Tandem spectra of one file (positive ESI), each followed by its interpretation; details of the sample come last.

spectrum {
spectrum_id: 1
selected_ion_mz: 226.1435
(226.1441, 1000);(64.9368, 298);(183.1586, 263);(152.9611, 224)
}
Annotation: Ion formula probably C12H20NO3+. Retention time: 362 s. CE 50.

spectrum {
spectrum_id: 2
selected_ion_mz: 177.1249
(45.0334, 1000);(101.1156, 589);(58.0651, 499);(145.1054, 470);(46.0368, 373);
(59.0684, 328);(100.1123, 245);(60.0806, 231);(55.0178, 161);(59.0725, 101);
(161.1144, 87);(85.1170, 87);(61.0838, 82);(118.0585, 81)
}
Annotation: Low-mass fragments fit 100.1123 C6H14N+, 60.0806 C3H10N+, 58.0651 C3H8N+, 55.0178 C3H3O+, 45.0334 C2H5O+. The spectrum may be mixed. Retention time: 378 s. CE 50.

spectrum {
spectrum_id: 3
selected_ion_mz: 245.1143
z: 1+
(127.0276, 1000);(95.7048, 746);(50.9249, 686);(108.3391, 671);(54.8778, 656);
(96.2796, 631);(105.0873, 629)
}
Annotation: Ion formula probably C10H18N3O2S+. The selected precursor is its M+1 isotope peak. Retention time: 426 s. CE 50.

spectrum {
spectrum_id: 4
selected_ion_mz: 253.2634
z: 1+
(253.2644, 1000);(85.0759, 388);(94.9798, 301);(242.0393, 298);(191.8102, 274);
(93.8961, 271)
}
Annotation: Ion formula probably C16H33N2+. Retention time: 436 s. CE 50.

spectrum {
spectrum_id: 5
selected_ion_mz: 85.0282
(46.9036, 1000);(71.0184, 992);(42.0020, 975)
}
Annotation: Composition C4H5O2+; not identified further. Possibly formed in the source. The spectrum may be mixed. Retention time: 451 s. CE 50.

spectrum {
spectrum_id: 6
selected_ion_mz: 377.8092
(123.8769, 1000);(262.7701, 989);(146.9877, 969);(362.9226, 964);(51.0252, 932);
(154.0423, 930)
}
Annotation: Likely inorganic or metal-containing ion. (p = 0.65). Retention time: 462 s. CE 50.

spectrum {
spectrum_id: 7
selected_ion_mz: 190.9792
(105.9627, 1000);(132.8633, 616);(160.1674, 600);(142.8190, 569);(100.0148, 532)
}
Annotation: Likely inorganic or metal-containing ion. (p = 0.65). Retention time: 497 s. CE 50.

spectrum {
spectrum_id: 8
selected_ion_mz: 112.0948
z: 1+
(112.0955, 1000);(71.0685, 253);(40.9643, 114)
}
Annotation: Composition C6H11N2+; not identified further. The selected precursor is its M+1 isotope peak. Retention time: 504 s. CE 50.

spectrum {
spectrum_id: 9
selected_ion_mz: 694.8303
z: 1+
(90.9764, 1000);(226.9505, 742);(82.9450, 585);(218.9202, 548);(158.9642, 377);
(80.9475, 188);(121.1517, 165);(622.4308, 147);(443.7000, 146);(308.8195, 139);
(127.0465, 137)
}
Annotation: Likely inorganic or metal-containing ion. (p = 0.80). Retention time: 512 s. CE 50.

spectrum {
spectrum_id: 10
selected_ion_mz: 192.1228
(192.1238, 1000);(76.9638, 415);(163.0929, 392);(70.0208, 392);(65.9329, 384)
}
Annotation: Ion formula probably C8H18NO4+. Much of the strong signal is not assigned to this ion. Retention time: 552 s. CE 50.

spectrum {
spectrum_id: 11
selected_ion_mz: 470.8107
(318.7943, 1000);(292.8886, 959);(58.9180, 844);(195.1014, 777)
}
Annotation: Likely inorganic or metal-containing ion. (p = 0.65). Retention time: 567 s. CE 50.

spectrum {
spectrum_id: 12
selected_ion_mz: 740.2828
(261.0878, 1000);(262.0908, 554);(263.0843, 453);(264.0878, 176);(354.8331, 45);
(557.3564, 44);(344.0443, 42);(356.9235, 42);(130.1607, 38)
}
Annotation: Tentative formulas, best first: C33H52NNaO12PS+ (89% of fragment height). Retention time: 578 s. CE 50.

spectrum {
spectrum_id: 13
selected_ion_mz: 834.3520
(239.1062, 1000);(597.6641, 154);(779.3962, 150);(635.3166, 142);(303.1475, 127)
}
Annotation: Likely multiply charged ion. This ion alone may not settle the call. (p = 0.90). Retention time: 579 s. CE 50.

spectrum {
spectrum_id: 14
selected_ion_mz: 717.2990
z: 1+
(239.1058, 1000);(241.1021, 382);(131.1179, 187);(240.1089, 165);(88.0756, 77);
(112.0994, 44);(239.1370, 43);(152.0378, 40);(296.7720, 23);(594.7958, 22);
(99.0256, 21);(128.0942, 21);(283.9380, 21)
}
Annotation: Low-mass fragments fit 131.1179 C6H15N2O+, 88.0756 C4H10NO+. Retention time: 585 s. CE 50.

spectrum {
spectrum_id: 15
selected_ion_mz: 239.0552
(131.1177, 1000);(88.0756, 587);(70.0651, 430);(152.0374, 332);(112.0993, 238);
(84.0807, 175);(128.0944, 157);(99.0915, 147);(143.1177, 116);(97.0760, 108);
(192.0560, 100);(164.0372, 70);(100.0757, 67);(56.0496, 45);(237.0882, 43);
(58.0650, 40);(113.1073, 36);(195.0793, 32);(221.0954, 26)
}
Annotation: Low-mass fragments fit 88.0756 C4H10NO+. The spectrum may be mixed. Retention time: 585 s. CE 50.

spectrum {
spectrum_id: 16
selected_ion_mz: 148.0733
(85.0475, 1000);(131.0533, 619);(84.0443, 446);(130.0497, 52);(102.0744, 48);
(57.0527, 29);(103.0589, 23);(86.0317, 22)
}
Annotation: Low-mass fragments fit 84.0443 C4H6NO+. Often a marker: 84.0443 (glutamate or glutamine fragment); isomers are possible. The spectrum may be mixed. Retention time: 598 s. CE 50.

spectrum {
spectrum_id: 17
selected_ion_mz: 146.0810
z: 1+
(72.0810, 1000) C4H10N+ loss of C2H2O3;(58.0649, 587) C3H8N+ loss of C3H4O3;(112.1117, 410);(42.4347, 293);(58.1475, 289);
(57.6640, 287);(129.2882, 278)
}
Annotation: Likely formula C6H11NO3 ([M+H]+, ion C6H12NO3+). Class: Carboxylic acids and derivatives. (p = 0.91) The spectrum may be mixed. Retention time: 639 s. CE 50.

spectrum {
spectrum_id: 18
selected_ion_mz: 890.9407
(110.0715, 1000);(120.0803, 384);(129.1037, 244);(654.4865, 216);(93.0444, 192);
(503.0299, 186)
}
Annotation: Low-mass fragments fit 120.0803 C8H10N+, 110.0715 C5H8N3+, 93.0444 C5H5N2+. Often a marker: 120.0803 (phenylalanine immonium), 110.0715 (histidine immonium); isomers are possible. The spectrum may be mixed. Retention time: 672 s. CE 50.

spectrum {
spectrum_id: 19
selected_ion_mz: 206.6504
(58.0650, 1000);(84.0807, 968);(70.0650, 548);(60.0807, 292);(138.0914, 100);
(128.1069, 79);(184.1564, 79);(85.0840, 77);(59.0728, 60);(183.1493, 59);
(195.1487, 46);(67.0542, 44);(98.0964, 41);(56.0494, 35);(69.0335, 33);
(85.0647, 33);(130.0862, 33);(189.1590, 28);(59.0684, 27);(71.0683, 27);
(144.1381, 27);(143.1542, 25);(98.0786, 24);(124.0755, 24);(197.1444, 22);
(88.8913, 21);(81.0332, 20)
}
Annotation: No annotation. The spectrum may be mixed. Retention time: 702 s. CE 50.

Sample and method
Species: Homo sapiens (uninfected)
Mass spectrometer: Thermo Orbitrap Exploris 240
This injection: material: red blood cells; time: 8 h; health: uninfected; treatment: vehicle (DMSO); chromatography: HILIC; Atlantis Premier BEH Z-HILIC (100 x 2.1mm, 1.7um)
Study: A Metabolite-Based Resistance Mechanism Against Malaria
